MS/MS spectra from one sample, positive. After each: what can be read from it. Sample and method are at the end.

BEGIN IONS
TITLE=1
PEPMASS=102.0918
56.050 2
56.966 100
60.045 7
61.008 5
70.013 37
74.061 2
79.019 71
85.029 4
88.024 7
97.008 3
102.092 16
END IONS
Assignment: Low-mass fragments fit 60.045 C2H6NO+. Elutes at 1.5 min.

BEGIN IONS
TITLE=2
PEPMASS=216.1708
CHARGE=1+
59.061 5 C2H7N2+ loss of C8H15NO2
70.066 6 C4H8N+ loss of C6H14N2O2
72.081 25 C4H10N+ loss of C6H12N2O2
74.061 4 C3H8NO+ loss of C7H14N2O
84.081 6 C5H10N+ loss of C5H12N2O2
97.077 7 C5H9N2+ loss of C5H13NO2
113.108 100 C6H13N2+ loss of C4H9NO2
114.103 76 C5H12N3+ loss of C5H10O2
114.128 34 C7H16N+ loss of C3H6N2O2
127.123 25 C7H15N2+ loss of C3H7NO2
139.087 10 C7H11N2O+ loss of C3H11NO
153.102 23 C8H13N2O+ loss of C2H9NO
155.129 12
157.097 8 C7H13N2O2+ loss of C3H9N
171.149 4
172.156 14
181.109 24
192.053 4
198.088 5
198.135 51
198.160 48 C10H20N3O+ loss of H2O
199.120 5
199.144 9 C10H19N2O2+ loss of NH3
216.170 14 precursor
END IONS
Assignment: Ion formula probably C10H22N3O2+. Elutes at 3.0 min.

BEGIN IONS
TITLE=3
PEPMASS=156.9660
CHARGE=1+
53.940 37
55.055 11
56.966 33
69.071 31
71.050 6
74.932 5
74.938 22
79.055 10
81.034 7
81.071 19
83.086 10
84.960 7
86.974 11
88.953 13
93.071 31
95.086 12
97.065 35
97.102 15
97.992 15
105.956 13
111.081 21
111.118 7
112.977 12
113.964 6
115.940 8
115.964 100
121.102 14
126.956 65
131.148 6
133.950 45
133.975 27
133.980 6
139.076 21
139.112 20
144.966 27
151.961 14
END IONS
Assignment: Likely inorganic or metal-containing ion. Elutes at 0.3 min.

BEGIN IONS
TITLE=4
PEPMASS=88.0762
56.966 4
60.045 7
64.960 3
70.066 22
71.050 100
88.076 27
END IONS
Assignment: Losses from the precursor: NH3 to 71.050, H2O to 70.066. Low-mass fragments fit 71.050 C4H7O+, 70.066 C4H8N+, 60.045 C2H6NO+. Elutes at 3.0 min.

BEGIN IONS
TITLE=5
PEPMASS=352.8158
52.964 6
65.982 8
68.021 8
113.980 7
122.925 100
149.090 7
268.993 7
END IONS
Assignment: Likely inorganic or metal-containing ion. Elutes at 2.9 min.

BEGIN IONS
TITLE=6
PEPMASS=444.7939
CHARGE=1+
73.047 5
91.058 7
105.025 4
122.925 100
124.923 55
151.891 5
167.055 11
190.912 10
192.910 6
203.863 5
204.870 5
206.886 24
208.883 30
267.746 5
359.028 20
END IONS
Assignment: Likely inorganic or metal-containing ion. Elutes at 3.0 min.

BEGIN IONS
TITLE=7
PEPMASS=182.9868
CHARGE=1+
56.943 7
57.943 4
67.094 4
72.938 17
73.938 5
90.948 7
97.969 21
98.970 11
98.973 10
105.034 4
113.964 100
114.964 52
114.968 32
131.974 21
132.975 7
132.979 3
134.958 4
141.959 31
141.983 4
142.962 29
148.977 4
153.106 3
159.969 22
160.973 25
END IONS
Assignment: Likely inorganic or metal-containing ion. Elutes at 1.6 min.

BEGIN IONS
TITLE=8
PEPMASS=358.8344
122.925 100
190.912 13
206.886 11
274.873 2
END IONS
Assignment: Likely inorganic or metal-containing ion. Elutes at 3.0 min.

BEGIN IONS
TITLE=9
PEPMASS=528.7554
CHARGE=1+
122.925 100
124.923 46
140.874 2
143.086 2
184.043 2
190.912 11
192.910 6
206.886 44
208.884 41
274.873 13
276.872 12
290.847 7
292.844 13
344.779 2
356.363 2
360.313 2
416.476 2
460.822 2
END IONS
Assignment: Likely inorganic or metal-containing ion. Elutes at 2.8 min.

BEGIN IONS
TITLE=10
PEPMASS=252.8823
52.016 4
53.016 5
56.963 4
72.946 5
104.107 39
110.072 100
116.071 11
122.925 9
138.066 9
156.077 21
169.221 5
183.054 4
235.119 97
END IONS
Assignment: No annotation. Elutes at 3.0 min.

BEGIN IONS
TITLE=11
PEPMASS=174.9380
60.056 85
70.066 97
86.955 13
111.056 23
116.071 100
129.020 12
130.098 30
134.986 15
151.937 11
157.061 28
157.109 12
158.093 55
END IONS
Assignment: Unknown. Elutes at 3.0 min.

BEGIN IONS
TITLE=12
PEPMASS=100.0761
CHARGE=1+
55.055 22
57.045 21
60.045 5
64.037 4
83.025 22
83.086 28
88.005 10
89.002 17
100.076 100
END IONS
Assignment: Losses from the precursor: CH3NO to 55.055. Low-mass fragments fit 60.045 C2H6NO+, 57.045 C2H5N2+, 55.055 C4H7+. Elutes at 1.1 min.

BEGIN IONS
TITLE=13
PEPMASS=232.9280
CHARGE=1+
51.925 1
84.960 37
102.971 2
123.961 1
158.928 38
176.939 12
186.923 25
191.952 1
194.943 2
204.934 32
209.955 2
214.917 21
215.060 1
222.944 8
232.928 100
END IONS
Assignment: Likely inorganic or metal-containing ion. Elutes at 2.8 min.

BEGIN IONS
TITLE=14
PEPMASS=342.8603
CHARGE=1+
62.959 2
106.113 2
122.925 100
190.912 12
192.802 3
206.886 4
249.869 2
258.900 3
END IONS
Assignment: Likely inorganic or metal-containing ion. Elutes at 2.8 min.

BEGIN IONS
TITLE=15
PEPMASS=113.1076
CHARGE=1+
50.043 5
59.061 9 C2H7N2+ loss of C4H6
70.066 17 C4H8N+ loss of C2H5N
72.081 12 C4H10N+ loss of C2H3N
74.906 6
74.994 6
85.897 6
113.108 100 precursor
END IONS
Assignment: Ion formula probably C6H13N2+. Elutes at 3.0 min.

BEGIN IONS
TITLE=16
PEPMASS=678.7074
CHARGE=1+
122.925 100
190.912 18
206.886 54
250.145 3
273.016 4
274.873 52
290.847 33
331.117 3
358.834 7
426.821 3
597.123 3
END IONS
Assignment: Likely inorganic or metal-containing ion. Elutes at 2.9 min.

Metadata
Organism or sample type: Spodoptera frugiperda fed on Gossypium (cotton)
Acquired on: Q Exactive
Preparation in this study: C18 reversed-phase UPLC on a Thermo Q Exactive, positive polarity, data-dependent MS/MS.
Material: larval midgut content
Method: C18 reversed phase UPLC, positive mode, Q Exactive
Title: Massive Cotton pos gutcontent faeces
MassIVE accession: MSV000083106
